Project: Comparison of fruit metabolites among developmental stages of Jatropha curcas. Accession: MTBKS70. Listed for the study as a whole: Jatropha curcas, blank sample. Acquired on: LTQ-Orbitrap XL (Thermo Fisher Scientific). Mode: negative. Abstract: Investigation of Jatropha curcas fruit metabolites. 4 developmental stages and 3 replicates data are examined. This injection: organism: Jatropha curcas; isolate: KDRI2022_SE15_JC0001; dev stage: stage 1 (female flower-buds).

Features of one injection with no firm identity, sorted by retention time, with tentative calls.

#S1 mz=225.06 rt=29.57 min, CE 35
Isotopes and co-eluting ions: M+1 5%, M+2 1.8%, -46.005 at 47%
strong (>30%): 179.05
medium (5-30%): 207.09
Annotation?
Ion formula probably C7H13O8-. A better scan would help confirm this.

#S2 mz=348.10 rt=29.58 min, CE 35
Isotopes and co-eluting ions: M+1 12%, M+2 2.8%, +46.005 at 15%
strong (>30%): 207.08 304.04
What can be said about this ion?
[M-H]- of C16H19N3O4S; probably Ampicillin, CC1(C)SC2C(NC(=O)C(N)c3ccccc3)C(=O)N2C1C(=O)O or a near isomer. A better scan would help confirm this. Confidence 0.75.
Chance of each structure for C16H19N3O4S [M-H]-: Ampicillin, CC1(C)SC2C(NC(=O)C(N)c3ccccc3)C(=O)N2C1C(=O)O, p=0.16; something else, p=0.84

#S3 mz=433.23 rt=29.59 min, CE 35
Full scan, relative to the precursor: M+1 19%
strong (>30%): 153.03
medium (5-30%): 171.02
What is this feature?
Ion formula probably C21H38O7P-. A better scan would help confirm this.
